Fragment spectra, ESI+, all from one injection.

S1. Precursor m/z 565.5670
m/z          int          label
282.2791     100          C18H36NO+
310.3116     78           C20H40NO+
299.3047     23
327.3386     23           C20H43N2O+
281.2950     21           C18H37N2+
283.2832     19
309.3257     17           C20H41N2+
311.3132     13
565.5690     9            C36H73N2O2+ precursor
300.3084     6
312.3219     4
328.3459     4
563.3727     3
562.4052     3
Best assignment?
[M+H]+ of C36H72N2O2; probably N-[2-(hexadecanoylamino)ethyl]octadecanamide, CCCCCCCCCCCCCCCCCC(=O)NCCNC(=O)CCCCCCCCCCCCCCC or a near isomer. Likely class: Fatty Acyls. Estimated probability 0.73. Eluted at 10.5 min.
Chance of each structure for C36H72N2O2 [M+H]+: N-[2-(hexadecanoylamino)ethyl]octadecanamide, CCCCCCCCCCCCCCCCCC(=O)NCCNC(=O)CCCCCCCCCCCCCCC: 73% | other: 27%

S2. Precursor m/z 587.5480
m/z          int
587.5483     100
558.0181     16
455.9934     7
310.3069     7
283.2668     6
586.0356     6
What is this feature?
The ion is C36H72N2NaO2+. This ion alone may not settle the call. Eluted at 10.5 min.

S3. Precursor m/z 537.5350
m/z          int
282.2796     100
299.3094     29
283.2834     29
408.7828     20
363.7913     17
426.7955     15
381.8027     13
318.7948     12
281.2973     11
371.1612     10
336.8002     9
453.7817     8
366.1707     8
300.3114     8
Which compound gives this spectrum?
[M+H]+ of C34H68N2O2; a weak lead is N-[2-(hexadecanoylamino)ethyl]hexadecanamide, CCCCCCCCCCCCCCCC(=O)NCCNC(=O)CCCCCCCCCCCCCCC or something close to it. Much of the strong signal is not assigned to this ion. Eluted at 10.6 min.

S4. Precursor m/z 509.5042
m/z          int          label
282.2800     100          C18H36NO+
254.2493     96           C16H32NO+
283.2818     20
226.2175     19           C14H28NO+
310.3130     17           C20H40NO+
271.2745     17           C16H35N2O+
255.2518     17
281.2945     17
299.3046     16
253.2631     11
309.3269     6            C20H41N2+
507.3329     5
509.5067     5            C32H65N2O2+ precursor
272.2777     4
What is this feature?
[M+H]+ of C32H64N2O2; a weak lead is N-[2-(tetradecanoylamino)ethyl]hexadecanamide, CCCCCCCCCCCCCCCC(=O)NCCNC(=O)CCCCCCCCCCCCC or something close to it. Likely class: Fatty Acyls. Estimated probability 0.50. Eluted at 10.7 min.
Chance of each structure for C32H64N2O2 [M+H]+: N-[2-(tetradecanoylamino)ethyl]hexadecanamide, CCCCCCCCCCCCCCCC(=O)NCCNC(=O)CCCCCCCCCCCCC: 50% | other: 50%

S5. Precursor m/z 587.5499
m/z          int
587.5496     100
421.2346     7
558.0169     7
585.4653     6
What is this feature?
Reads as inorganic or metal-containing ion. A better scan would help confirm this. Estimated probability 0.78. Eluted at 11.1 min.

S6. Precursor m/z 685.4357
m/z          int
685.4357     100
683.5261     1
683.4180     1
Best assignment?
The ion is C42H63NaO4P+. This ion alone may not settle the call. Eluted at 11.3 min.

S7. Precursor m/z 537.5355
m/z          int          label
282.2799     100          C18H36NO+
283.2827     22
299.3057     21           C18H39N2O+
281.2961     18           C18H37N2+
300.3078     5
537.5352     3            C34H69N2O2+ precursor
284.2859     2
254.2459     1
310.3119     1
Best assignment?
[M+H]+ of C34H68N2O2; a weak lead is N-[2-(hexadecanoylamino)ethyl]hexadecanamide, CCCCCCCCCCCCCCCC(=O)NCCNC(=O)CCCCCCCCCCCCCCC or something close to it. Estimated probability 0.68. Eluted at 11.5 min.
Chance of each structure for C34H68N2O2 [M+H]+: N-[2-(hexadecanoylamino)ethyl]hexadecanamide, CCCCCCCCCCCCCCCC(=O)NCCNC(=O)CCCCCCCCCCCCCCC: 68% | other: 32%

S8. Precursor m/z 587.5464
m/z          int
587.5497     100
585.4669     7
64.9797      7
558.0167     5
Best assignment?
Reads as inorganic or metal-containing ion. A better scan would help confirm this. Estimated probability 0.78. Eluted at 11.7 min.

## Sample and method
Organism: Acinonyx jubatus
Acquired on: maXis
Study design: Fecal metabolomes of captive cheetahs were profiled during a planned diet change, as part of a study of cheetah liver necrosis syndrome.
Sample metadata: material: feces; method: C18 UHPLC, maXis Q-TOF, positive mode; treatment: diet transition phase 3; extract: 50% methanol
Study: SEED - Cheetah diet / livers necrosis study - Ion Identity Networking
